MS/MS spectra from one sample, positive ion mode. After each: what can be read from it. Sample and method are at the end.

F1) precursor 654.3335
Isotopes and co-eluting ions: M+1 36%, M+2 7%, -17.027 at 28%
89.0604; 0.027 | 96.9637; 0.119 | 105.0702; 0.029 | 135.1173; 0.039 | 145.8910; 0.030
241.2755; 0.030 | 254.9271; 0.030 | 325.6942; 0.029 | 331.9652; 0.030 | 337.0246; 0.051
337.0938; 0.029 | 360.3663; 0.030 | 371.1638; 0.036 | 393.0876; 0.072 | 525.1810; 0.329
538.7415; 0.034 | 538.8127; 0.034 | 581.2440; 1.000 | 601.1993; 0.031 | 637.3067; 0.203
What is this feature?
Precursor loses NH3 to 637.3067. Best ion formula, uncertain: C33H54NO8P2+. The call may need more than this one scan. tR 2.1 min. CE 27.5.
Chance of each structure for C33H50O8P2 [M+NH4]+: 34% CC(C)(C)c1ccc(OP2(=O)OCC3(CO2)COP(=O)(Oc2ccc(C(C)(C)C)cc2C(C)(C)C)OC3)c(C(C)(C)C)c1; 66% other

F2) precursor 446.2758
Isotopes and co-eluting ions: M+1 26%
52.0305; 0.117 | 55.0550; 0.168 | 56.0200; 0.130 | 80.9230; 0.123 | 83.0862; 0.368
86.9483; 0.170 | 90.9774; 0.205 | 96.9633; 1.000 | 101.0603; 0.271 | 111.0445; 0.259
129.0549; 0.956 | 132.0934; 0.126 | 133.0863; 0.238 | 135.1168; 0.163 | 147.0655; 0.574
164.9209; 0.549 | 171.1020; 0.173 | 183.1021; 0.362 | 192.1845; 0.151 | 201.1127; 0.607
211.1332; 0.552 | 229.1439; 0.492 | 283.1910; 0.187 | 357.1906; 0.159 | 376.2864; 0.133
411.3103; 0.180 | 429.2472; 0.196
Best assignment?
Fragments: 229.1439 C12H21O4+, 211.1332 C12H19O3+, 201.1127 C10H17O4+, 147.0655 C6H11O4+, 129.0549 C6H9O3+, 83.0862 C6H11+. Ion C22H40NO8+, likely [M+NH4]+ of C22H36O8; structure open. tR 2.1 min. CE 27.5.
Chance of each structure for C22H36O8 [M+NH4]+: 10% O=C1CCCCC(=O)OCCCCOC(=O)CCCCC(=O)OCCCCCCO1 (in silico); 6% CC1(C)COC(=O)CCCCC(=O)OCC(C)(C)COC(=O)CCCCC(=O)OC1; 84% other

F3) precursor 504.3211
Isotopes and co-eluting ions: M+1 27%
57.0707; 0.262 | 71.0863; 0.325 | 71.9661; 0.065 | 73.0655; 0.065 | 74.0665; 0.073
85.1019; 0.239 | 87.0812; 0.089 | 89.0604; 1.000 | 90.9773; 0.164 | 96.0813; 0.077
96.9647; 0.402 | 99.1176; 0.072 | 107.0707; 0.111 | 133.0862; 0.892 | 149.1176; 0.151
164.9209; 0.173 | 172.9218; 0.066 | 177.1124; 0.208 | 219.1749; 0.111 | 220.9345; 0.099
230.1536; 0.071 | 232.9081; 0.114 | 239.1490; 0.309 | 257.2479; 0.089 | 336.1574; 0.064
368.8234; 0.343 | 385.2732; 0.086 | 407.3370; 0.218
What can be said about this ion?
Fragments: 239.1490 C10H23O6+, 133.0862 C6H13O3+, 89.0604 C4H9O2+, 71.0863 C5H11+. Tentatively C12-alkyl-5-ethoxy-sulfate, CCCCCCCCCCCCOCCOCCOCCOCCOCCOS(=O)(=O)O or a related isomer (C22H46O9S, [M+NH4]+). tR 1.9 min. CE 27.5.
Chance of each structure for C22H46O9S [M+NH4]+: 54% C12-alkyl-5-ethoxy-sulfate, CCCCCCCCCCCCOCCOCCOCCOCCOCCOS(=O)(=O)O; 46% other

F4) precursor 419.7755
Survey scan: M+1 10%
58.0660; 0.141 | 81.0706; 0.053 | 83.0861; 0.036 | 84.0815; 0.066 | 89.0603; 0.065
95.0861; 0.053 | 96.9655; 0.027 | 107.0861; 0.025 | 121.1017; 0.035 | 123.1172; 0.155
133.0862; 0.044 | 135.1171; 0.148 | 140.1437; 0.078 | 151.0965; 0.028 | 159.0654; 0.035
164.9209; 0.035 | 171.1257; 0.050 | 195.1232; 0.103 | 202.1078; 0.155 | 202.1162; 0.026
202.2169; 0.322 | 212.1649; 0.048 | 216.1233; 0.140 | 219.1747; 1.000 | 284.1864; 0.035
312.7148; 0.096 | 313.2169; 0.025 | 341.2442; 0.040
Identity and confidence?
Low-mass fragments fit 140.1437 C9H18N+, 135.1171 C10H15+, 123.1172 C9H15+, 89.0603 C4H9O2+, 84.0815 C5H10N+. No formula scored well. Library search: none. tR 1.9 min. CE 27.5.

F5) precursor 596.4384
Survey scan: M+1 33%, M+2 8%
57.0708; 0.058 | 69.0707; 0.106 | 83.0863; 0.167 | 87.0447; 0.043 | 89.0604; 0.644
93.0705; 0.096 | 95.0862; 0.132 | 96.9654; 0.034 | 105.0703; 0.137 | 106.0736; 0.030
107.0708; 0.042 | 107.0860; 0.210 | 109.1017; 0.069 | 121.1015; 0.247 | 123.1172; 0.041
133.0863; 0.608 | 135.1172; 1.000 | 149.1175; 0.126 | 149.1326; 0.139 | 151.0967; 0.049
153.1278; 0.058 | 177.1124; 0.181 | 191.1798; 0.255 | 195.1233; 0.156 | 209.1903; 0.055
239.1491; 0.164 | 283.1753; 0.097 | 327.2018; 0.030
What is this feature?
Assigned ions: 191.1798 C14H23+, 135.1172 C10H15+, 133.0863 C6H13O3+, 121.1015 C9H13+, 107.0860 C8H11+, 89.0604 C4H9O2+. Best ion formula, uncertain: C30H62NO10+. tR 2.0 min. CE 27.5.

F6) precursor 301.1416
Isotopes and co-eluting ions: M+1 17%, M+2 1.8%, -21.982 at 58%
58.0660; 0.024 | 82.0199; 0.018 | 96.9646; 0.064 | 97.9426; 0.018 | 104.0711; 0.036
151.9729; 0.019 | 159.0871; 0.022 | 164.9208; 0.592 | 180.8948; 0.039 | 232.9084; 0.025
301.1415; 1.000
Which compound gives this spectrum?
Ion formula C16H22NaO4+; adduct and structure open. Another ion of the same compound would help confirm this. tR 2.0 min. CE 27.5.

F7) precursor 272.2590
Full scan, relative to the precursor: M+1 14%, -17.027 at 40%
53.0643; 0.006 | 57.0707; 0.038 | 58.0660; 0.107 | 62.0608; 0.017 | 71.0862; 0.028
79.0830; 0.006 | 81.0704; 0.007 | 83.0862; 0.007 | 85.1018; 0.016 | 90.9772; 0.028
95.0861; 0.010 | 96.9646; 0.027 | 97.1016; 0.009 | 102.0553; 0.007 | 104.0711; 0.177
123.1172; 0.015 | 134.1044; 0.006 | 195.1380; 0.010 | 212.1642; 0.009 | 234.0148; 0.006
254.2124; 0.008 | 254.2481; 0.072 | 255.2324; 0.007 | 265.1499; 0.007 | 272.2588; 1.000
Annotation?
Precursor loses H2O to 254.2481. [M+H]+ of C16H33NO2; probably 2-(Dodecyldimethylammonio)acetate, CCCCCCCCCCCC[N+](C)(C)CC(=O)[O-] or a near isomer. tR 2.0 min. CE 27.5.
Chance of each structure for C16H33NO2 [M+H]+: 72% 2-(Dodecyldimethylammonio)acetate, CCCCCCCCCCCC[N+](C)(C)CC(=O)[O-]; 28% other

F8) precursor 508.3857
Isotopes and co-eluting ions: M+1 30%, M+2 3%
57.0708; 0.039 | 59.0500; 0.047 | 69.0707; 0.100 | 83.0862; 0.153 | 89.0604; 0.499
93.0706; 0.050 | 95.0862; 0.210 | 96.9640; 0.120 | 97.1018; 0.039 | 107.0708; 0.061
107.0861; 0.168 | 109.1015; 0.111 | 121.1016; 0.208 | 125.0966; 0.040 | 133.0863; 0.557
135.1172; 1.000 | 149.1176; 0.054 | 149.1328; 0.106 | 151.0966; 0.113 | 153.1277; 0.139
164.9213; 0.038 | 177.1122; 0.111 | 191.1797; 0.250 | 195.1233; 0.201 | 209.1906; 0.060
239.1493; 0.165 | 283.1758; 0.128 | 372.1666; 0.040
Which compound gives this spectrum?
Assigned ions: 135.1172 C10H15+, 133.0863 C6H13O3+, 89.0604 C4H9O2+. Ion C26H54NO8+, likely [M+NH4]+ of C26H50O8; structure open. tR 2.1 min. CE 27.5.

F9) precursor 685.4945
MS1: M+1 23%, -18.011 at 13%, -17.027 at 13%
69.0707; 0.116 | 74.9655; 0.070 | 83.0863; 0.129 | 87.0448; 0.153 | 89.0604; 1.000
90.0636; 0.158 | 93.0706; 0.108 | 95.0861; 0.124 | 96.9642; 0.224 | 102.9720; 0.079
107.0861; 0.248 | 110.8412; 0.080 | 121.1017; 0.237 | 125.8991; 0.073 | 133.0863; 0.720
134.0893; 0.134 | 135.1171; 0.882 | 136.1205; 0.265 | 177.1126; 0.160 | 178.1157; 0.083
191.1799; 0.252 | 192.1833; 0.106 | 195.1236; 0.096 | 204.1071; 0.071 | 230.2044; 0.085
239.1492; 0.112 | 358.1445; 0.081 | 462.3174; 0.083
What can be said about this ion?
Best ion formula, uncertain: C34H70NO12+. The selected precursor is its M+1 isotope peak. tR 2.1 min. CE 27.5.

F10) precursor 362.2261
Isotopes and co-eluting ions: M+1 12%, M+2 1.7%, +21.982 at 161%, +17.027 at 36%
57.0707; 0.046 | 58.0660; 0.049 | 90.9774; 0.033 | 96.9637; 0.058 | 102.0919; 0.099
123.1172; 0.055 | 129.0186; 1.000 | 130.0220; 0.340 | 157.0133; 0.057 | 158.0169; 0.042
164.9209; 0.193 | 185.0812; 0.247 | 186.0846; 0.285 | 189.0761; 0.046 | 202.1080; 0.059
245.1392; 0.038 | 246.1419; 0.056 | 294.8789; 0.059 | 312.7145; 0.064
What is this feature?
[M+H]+ of C18H32O7, probably Tributyl citrate, CCCCOC(=O)CC(O)(CC(=O)OCCCC)C(=O)OCCCC. Likely class: Carboxylic acids and derivatives. The selected precursor is its M+1 isotope peak. tR 1.9 min. CE 27.5.

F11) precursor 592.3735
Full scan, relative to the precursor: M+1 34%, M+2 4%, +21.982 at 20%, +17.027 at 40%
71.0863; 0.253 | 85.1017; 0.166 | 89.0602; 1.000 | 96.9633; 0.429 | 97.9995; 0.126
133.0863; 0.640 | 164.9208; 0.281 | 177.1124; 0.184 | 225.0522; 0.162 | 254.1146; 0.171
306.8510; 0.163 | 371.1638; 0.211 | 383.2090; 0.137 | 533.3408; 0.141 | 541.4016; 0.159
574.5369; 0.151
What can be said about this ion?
Tentatively CCCCCCCCCCCCOCCOCCOCCOCCOCCOCCOCCOS(=O)(=O)O or a related isomer (C26H54O11S, [M+NH4]+). Likely class: Organic sulfuric acids and derivatives. A better scan would help confirm this. tR 1.9 min. CE 27.5.
Chance of each structure for C26H54O11S [M+NH4]+: 58% CCCCCCCCCCCCOCCOCCOCCOCCOCCOCCOCCOS(=O)(=O)O; 42% other

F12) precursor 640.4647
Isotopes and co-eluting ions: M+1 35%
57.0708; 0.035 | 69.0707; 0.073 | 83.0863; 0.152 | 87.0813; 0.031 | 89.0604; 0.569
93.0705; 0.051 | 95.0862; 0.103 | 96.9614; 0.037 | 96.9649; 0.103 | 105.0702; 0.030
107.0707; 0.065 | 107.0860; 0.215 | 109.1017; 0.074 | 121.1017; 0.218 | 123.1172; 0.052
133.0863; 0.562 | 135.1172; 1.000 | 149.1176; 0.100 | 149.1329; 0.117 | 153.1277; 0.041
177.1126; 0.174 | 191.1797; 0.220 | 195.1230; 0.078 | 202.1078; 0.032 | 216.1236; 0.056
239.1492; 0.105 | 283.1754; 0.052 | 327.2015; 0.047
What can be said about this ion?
Best ion formula, uncertain: C32H66NO11+. The call may need more than this one scan. tR 2.1 min. CE 27.5.

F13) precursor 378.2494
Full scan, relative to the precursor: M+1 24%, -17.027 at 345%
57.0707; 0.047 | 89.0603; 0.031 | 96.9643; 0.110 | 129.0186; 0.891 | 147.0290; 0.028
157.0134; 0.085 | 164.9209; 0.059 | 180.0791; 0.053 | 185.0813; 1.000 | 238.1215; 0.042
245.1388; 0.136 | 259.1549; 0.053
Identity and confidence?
[M+NH4]+ of C18H32O7, probably Tributyl citrate, CCCCOC(=O)CC(O)(CC(=O)OCCCC)C(=O)OCCCC. Likely class: Carboxylic acids and derivatives. tR 1.9 min. CE 27.5.
Chance of each structure for C18H32O7 [M+NH4]+: 73% Tributyl citrate, CCCCOC(=O)CC(O)(CC(=O)OCCCC)C(=O)OCCCC; 5% tris(2-methylpropyl) 2-hydroxypropane-1,2,3-tricarboxylate, CC(C)COC(=O)CC(O)(CC(=O)OCC(C)C)C(=O)OCC(C)C; 3% dibutyl 2-(1-butylperoxyethenyl)-2-hydroxybutanedioate, C=C(OOCCCC)C(O)(CC(=O)OCCCC)C(=O)OCCCC; 19% other

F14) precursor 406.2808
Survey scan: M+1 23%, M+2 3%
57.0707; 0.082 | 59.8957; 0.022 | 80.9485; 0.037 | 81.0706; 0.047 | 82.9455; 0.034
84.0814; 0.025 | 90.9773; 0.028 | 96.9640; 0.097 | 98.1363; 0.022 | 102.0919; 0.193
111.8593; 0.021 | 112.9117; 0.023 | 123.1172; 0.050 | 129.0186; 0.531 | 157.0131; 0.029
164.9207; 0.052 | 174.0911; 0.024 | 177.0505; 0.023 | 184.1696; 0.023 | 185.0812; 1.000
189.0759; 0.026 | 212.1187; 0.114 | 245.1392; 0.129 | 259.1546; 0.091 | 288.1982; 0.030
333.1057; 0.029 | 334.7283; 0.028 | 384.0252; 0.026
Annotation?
Tentatively CCCCCCOC(=O)C(O)(CC(=O)OCCCC)CC(=O)OCCCC or a related isomer (C20H36O7, [M+NH4]+). Likely class: Carboxylic acids and derivatives. tR 2.1 min. CE 27.5.
Chance of each structure for C20H36O7 [M+NH4]+: 41% CCCCCCOC(=O)C(O)(CC(=O)OCCCC)CC(=O)OCCCC; 7% CCCCCCOC(=O)CC(O)(CC(=O)OCCCC)C(=O)OCCCC (in silico); 52% other

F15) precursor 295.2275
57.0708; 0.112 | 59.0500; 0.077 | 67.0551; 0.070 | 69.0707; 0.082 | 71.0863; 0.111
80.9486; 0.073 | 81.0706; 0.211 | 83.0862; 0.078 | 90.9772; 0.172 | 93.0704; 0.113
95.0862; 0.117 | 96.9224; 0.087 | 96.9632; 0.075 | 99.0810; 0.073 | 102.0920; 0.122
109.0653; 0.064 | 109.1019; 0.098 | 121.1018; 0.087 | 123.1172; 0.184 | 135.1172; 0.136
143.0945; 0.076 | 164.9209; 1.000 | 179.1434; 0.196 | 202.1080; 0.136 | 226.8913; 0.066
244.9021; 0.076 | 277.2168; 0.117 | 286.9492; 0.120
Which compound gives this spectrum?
Ion formula C18H31O3+; adduct and structure open. Some main peaks are unassigned, so the spectrum may be mixed. The spectrum may be mixed. tR 2.0 min. CE 27.5.

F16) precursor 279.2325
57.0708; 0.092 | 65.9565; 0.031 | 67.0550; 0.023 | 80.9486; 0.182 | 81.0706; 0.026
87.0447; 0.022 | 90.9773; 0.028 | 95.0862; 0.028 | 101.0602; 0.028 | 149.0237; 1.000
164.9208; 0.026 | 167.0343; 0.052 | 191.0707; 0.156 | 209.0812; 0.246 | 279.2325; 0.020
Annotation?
Ion formula C18H31O2+; adduct and structure open. A better scan would help confirm this. Some main peaks are unassigned, so the spectrum may be mixed. The spectrum may be mixed. tR 2.0 min. CE 27.5.

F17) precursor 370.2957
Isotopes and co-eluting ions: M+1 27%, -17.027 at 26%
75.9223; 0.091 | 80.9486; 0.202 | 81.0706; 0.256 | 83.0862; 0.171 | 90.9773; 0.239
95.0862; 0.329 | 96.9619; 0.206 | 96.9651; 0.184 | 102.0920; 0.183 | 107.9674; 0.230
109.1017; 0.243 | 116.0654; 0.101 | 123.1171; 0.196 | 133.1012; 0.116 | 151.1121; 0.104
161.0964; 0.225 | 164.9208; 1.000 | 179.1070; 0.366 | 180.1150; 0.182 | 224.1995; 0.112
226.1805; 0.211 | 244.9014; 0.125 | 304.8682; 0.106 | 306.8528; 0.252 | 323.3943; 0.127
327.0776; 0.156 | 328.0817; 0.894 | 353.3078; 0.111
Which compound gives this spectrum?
Best ion formula, uncertain: C21H40NO4+. The call may need more than this one scan. Some main peaks are unassigned, so the spectrum may be mixed. tR 2.0 min. CE 27.5.

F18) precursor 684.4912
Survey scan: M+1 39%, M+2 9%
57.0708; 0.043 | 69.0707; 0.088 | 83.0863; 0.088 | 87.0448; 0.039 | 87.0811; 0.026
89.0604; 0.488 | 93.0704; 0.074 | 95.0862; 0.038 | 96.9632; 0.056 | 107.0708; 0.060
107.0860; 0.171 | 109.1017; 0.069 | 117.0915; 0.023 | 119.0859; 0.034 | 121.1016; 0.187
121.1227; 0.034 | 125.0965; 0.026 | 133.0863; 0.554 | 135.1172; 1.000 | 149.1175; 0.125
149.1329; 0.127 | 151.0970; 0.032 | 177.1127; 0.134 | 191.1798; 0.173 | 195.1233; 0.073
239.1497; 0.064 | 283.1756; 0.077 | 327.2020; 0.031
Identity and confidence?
Fragment formulas: 191.1798 C14H23+, 135.1172 C10H15+, 133.0863 C6H13O3+, 121.1016 C9H13+, 107.0860 C8H11+, 89.0604 C4H9O2+. Ion C34H70NO12+, likely [M+NH4]+ of C34H66O12; structure open. tR 2.1 min. CE 27.5.
Chance of each structure for C34H66O12 [M+NH4]+: 35% CC(C)CC(C)(C#CC(C)(CC(C)C)OCCOCCOCCOCCOCCO)OCCOCCOCCOCCOCCO; 65% other

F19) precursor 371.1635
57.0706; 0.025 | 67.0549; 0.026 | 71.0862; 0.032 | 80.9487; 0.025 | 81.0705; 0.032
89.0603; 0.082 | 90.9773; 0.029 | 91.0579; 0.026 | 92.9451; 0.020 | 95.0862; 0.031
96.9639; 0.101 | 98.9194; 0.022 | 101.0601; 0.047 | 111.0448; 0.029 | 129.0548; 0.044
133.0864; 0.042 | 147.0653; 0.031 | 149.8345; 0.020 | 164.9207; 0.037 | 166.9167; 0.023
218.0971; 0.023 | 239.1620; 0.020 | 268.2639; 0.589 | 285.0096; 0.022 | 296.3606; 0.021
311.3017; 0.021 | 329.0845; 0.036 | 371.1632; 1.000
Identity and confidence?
Ion formula C25H23O3+; adduct and structure open. Possibly formed in the source. The spectrum may be mixed. tR 2.1 min. CE 27.5.

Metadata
Species: Homo sapiens
MS platform: Thermo Q Exactive Orbitrap
Extract: acetonitrile phase (polar lipids)
Material: adipose tissue
Clinical group: healthy
Sample: sample source: Abdominal WAT; extraction phase: ACN; chromatography: Reversed phase; Thermo Accucore C18 (150 x 2.1mm,2.6um)
Study: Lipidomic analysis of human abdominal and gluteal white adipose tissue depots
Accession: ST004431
